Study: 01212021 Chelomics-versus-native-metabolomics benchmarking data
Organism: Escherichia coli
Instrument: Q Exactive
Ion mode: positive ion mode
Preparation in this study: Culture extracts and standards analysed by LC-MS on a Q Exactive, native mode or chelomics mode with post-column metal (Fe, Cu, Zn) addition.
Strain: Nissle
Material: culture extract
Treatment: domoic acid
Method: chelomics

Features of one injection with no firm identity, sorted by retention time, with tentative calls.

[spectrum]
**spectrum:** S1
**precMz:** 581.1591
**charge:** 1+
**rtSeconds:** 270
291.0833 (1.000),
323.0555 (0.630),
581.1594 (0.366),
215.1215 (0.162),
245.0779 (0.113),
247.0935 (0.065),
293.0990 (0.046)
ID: Possibly a dimer of the ion at 291.0833.

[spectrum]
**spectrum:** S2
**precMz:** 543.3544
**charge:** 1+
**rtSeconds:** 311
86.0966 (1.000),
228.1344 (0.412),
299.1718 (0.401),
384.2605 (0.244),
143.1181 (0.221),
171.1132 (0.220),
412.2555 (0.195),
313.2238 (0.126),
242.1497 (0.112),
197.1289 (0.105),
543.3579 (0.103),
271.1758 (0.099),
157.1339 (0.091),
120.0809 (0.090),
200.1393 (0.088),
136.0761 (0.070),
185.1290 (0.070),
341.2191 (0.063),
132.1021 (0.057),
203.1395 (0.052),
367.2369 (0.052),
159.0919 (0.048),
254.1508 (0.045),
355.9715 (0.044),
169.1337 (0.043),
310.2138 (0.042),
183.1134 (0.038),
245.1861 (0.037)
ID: Ranked ion formulas (unconfirmed): C30H47N4O5+ (score 0.42, explains 94%). Fragments with one fitting formula: 171.1132 C8H15N2O2+, 157.1339 C8H17N2O+, 143.1181 C7H15N2O+, 136.0761 C8H10NO+, 132.1021 C6H14NO2+, 120.0809 C8H10N+, 86.0966 C5H12N+.

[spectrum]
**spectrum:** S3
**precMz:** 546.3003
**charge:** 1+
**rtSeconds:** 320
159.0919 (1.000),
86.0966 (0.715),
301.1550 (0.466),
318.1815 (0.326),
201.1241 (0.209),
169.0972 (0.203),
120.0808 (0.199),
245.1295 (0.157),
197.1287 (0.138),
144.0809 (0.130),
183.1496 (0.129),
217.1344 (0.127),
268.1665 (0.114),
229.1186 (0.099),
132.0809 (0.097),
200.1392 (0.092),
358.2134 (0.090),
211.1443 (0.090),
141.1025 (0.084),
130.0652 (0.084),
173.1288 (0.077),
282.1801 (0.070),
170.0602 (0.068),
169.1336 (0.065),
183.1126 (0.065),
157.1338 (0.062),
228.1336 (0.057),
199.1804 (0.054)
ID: Ranked ion formulas (unconfirmed): C29H44N3O5S+ (score 0.08, explains 100%). Fragments with one fitting formula: 173.1288 C8H17N2O2+, 159.0919 C10H11N2+, 157.1338 C8H17N2O+, 144.0809 C10H10N+, 141.1025 C7H13N2O+, 132.0809 C9H10N+, 130.0652 C9H8N+, 120.0808 C8H10N+, 86.0966 C5H12N+.

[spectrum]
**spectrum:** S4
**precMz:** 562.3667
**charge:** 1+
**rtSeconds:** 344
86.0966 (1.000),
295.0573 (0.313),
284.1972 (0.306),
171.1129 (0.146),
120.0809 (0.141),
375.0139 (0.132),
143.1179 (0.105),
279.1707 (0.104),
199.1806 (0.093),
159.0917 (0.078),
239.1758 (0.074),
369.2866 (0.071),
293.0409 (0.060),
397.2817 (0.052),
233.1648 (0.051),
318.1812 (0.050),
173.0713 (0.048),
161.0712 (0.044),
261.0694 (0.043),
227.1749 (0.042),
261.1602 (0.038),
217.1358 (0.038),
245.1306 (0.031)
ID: Fragments with one fitting formula: 159.0917 C10H11N2+, 120.0809 C8H10N+, 86.0966 C5H12N+.

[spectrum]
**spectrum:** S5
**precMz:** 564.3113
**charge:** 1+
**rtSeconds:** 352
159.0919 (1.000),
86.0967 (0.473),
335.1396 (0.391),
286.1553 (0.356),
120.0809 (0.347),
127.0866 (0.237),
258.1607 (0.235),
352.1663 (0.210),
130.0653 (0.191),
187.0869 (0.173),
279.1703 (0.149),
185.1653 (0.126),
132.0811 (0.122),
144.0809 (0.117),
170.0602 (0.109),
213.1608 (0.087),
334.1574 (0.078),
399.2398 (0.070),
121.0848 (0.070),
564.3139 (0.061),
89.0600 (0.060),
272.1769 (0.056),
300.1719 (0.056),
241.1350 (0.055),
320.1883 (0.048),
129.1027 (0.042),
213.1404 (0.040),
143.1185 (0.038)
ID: Ranked ion formulas (unconfirmed): C29H46N3O6S+ (score 0.13, explains 100%). Fragments with one fitting formula: 159.0919 C10H11N2+, 144.0809 C10H10N+, 132.0811 C9H10N+, 130.0653 C9H8N+, 120.0809 C8H10N+, 89.0600 C4H9O2+, 86.0967 C5H12N+.

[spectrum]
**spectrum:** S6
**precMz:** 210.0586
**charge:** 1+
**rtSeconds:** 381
210.0585 (1.000) [precursor],
120.0445 (0.120) [C7H6NO+],
91.0213 (0.105) [C3H7OS+]
ID: [M+H]+ of C10H11NO2S; best candidate, uncertain: Aerugine, OCC1CSC(c2ccccc2O)=N1. Likely class: Phenols. Estimated probability 0.61.
Ranked candidates for C10H11NO2S [M+H]+: Aerugine, OCC1CSC(c2ccccc2O)=N1 (0.61); not listed (0.39)

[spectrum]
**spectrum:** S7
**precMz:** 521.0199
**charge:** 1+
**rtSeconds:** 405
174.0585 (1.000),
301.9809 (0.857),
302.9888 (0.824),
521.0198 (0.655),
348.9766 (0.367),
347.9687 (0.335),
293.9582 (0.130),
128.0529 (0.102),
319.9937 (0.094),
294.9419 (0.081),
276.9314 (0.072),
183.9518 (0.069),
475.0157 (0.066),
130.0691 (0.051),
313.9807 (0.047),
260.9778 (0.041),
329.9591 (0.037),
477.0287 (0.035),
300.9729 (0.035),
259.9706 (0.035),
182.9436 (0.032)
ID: Reads as inorganic or metal-containing ion. This scan alone may not settle the call. Estimated probability 0.66.

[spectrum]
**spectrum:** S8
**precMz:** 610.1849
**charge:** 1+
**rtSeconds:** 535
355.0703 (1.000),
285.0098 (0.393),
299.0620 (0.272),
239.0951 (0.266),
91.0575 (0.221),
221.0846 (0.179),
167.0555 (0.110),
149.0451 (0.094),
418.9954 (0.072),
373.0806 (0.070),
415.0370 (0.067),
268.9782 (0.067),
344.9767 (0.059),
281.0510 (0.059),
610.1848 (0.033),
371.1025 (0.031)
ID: Reads as siloxane background ion. Estimated probability 0.95.

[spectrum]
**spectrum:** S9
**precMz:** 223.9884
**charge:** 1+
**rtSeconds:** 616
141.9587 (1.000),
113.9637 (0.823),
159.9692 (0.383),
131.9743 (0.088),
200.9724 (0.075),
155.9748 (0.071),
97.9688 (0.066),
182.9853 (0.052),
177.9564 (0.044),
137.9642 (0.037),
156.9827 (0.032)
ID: Reads as inorganic or metal-containing ion. Estimated probability 0.80.

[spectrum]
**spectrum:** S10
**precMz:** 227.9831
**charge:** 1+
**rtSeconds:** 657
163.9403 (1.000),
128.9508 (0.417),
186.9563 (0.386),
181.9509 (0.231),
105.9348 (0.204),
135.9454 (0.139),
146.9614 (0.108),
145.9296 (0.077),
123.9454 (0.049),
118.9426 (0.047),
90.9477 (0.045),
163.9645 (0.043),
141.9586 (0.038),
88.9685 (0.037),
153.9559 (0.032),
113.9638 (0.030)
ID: Reads as inorganic or metal-containing ion. Estimated probability 0.80.
